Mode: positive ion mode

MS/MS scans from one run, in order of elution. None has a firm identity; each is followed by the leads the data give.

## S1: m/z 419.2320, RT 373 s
intense, over 30%: 91.0542 [C7H7+]; 163.1230 [C10H15N2+]. moderate, 5 to 30%: 80.0496 [C5H6N+]; 84.0809 [C5H10N+]; 105.0335 [C7H5O+]; 106.0652 [C7H8N+]; 151.0756 [C9H11O2+]; 257.1172 [C16H17O3+]; 419.2336 [C26H31N2O3+ (precursor)]. faint, up to 5%: 132.0808.
Annotation: Tentative composition C26H31N2O3+. (p = 0.54)

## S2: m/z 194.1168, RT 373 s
intense, over 30%: 135.0440 [C8H7O2+ (C3H9N lost)]; 194.1176 [C11H16NO2+ (precursor)]. moderate, 5 to 30%: 151.0755 [C9H11O2+ (C2H5N lost)]; 160.0810. faint, up to 5%: 107.0490 [C7H7O+ (C4H9NO lost)]; 148.0755; 176.0513; 176.1430.
Annotation: Tentative composition C11H16NO2+. (p = 0.82)

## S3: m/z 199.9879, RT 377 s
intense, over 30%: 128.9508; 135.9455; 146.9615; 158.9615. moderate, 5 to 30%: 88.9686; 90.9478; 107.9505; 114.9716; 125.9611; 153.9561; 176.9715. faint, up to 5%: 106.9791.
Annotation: Likely inorganic or metal-containing ion. (p = 0.80)

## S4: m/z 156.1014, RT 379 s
intense, over 30%: 97.0649 [C6H9O+ (C2H5NO lost)]; 115.0948. moderate, 5 to 30%: 114.0915 [C6H12NO+ (C2H2O lost)]; 139.0754 [C8H11O2+ (NH3 lost)]; 156.1019 [C8H14NO2+ (precursor)]. faint, up to 5%: 111.0804; 138.0913 [C8H12NO+ (H2O lost)].
Annotation: Ion C8H14NO2+, likely [M+H]+ of C8H13NO2; structure open. (p = 0.71).
Possible structures for C8H13NO2 [M+H]+ (probability): Bemegride, CCC1(C)CC(=O)NC(=O)C1: 0.12; N-acetylhex-2-enamide, CCCC=CC(=O)NC(C)=O: 0.04; something else: 0.84

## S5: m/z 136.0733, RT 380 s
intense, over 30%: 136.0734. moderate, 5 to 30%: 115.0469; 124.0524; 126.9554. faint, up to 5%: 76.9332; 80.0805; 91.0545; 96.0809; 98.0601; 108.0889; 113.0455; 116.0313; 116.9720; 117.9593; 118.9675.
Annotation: By mass alone: 96.0809 C6H10N+.

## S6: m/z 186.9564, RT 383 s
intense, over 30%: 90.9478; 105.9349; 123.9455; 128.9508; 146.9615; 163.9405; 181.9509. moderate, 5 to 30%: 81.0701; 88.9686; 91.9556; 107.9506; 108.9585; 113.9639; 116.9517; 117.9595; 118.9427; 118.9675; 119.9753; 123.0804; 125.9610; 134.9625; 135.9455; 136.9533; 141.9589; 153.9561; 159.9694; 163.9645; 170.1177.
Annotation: Likely inorganic or metal-containing ion. (p = 0.80)

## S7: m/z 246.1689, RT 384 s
intense, over 30%: 165.0912 [C10H13O2+ (C2H11NO2 lost)]; 183.1019 [C10H15O3+ (C2H9NO lost)]. moderate, 5 to 30%: 123.0807 [C8H11O+]; 125.0604 [C7H9O2+]; 128.9505; 155.1069 [C9H15O2+ (C3H9NO2 lost)]; 158.0961 [C11H12N+ (CH12O4 lost)]; 168.1383 [C10H18NO+ (C2H6O3 lost)]; 175.1129; 176.9715; 186.1297; 186.1496 [C10H20NO2+ (C2H4O2 lost)]; 193.1234 [C12H17O2+ (2 H2O + NH3 lost)]; 211.1339 [C12H19O3+ (H2O + NH3 lost)]; 228.1389. faint, up to 5%: 157.1021 [C12H13+ (H11NO4 lost)].
Annotation: Tentative composition C12H24NO4+. A better scan would help confirm this. (p = 0.74)

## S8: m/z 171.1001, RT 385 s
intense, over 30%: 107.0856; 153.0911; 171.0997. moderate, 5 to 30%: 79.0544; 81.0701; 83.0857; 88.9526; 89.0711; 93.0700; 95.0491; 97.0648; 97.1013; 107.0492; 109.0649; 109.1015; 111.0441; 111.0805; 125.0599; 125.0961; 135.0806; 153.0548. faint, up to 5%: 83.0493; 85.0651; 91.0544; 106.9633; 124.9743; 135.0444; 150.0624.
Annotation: By mass alone: 125.0599 C7H9O2+, 109.1015 C8H13+, 107.0856 C8H11+, 97.1013 C7H13+, 93.0700 C7H9+, 85.0651 C5H9O+, 83.0857 C6H11+, 83.0493 C5H7O+, 81.0701 C6H9+, 79.0544 C6H7+.

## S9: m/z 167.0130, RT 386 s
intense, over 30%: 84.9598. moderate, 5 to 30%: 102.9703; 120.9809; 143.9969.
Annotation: Likely inorganic or metal-containing ion. (p = 0.80)

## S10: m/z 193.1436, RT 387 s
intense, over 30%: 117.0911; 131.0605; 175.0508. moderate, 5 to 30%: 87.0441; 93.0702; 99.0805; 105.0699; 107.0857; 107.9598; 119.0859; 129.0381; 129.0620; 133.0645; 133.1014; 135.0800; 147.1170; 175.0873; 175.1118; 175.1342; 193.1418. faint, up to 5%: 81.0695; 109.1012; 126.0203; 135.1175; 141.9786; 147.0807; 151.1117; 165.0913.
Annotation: Ion C9H21O4+, likely [M+H]+ of C9H20O4; structure open. Much of the strong signal is not assigned to this ion.

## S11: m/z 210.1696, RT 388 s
intense, over 30%: 117.0910 [C6H13O2+ (C3H11NO2 lost)]; 192.1391; 193.1432 [C9H21O4+ (NH3 lost)]. moderate, 5 to 30%: 87.0441 [C4H7O2+]; 164.0702; 164.1073; 175.0969; 181.1590; 187.0277; 192.0653; 192.1015; 205.0373. faint, up to 5%: 99.0804 [C6H11O+]; 154.1233; 175.1335 [C9H19O3+ (H2O + NH3 lost)].
Annotation: Tentative composition C9H24NO4+. Another ion of the same compound would help confirm this. (p = 0.87)

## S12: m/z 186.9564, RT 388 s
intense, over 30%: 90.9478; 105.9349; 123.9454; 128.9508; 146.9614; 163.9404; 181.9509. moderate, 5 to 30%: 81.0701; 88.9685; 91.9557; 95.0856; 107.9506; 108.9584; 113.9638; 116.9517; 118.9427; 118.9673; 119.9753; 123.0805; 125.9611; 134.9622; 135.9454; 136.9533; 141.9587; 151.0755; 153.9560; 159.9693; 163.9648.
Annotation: Likely inorganic or metal-containing ion. (p = 0.80)

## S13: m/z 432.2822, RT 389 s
intense, over 30%: 89.0598 [C4H9O2+ (*CCOCCO)]; 133.0860 [C6H13O3+ (*CCOCCOCCO)]. moderate, 5 to 30%: 87.0442 [C4H7O2+]; 177.1124 [C8H17O4+ (*CCOCCOCCOCCO)]; 415.2547 [C18H39O10+ (NH3 lost)]. faint, up to 5%: 221.1386 [C10H21O5+ (*CCOCCOCCOCCOCCO)].
Annotation: Likely Nonaethylene glycol, OCCOCCOCCOCCOCCOCCOCCOCCOCCO (C18H38O10, [M+NH4]+). (p = 0.88).
Possible structures for C18H38O10 [M+NH4]+ (probability): Nonaethylene glycol, OCCOCCOCCOCCOCCOCCOCCOCCOCCO: 0.88; something else: 0.12

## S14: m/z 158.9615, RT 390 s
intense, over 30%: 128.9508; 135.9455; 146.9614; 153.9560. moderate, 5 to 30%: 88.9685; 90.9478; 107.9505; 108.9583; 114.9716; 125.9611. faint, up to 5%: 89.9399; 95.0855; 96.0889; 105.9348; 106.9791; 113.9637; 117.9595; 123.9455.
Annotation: Likely inorganic or metal-containing ion. (p = 0.80)

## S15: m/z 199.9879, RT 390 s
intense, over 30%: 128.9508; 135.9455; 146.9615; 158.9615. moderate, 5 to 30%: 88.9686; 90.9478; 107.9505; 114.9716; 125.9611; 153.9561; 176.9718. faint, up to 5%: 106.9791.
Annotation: Likely inorganic or metal-containing ion. (p = 0.80)

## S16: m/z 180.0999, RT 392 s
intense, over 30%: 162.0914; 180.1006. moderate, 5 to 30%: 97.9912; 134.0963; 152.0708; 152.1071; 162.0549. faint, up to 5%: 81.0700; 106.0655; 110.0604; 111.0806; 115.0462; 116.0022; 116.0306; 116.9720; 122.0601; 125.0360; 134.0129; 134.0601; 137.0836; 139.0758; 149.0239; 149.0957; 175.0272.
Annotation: By mass alone: 134.0963 C9H12N+, 110.0604 C6H8NO+, 81.0700 C6H9+.

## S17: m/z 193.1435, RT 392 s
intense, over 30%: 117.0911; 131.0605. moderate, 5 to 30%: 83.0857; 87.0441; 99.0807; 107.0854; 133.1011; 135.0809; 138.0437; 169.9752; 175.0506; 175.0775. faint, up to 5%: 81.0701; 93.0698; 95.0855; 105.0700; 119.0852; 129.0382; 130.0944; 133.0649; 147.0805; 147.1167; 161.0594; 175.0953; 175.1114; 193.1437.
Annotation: Ion C9H21O4+, likely [M+H]+ of C9H20O4; structure open. Much of the strong signal is not assigned to this ion.

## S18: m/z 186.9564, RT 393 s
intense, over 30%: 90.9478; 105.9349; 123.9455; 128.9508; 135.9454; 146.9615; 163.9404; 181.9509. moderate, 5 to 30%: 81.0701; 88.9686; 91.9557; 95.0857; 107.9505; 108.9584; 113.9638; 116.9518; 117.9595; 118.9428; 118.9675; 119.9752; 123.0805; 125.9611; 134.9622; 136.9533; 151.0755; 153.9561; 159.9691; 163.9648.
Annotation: Likely inorganic or metal-containing ion. (p = 0.80)

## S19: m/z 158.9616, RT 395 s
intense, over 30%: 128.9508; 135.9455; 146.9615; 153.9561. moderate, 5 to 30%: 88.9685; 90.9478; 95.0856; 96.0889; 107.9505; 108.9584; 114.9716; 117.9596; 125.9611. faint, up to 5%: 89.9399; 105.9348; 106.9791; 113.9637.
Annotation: Likely inorganic or metal-containing ion. (p = 0.80)
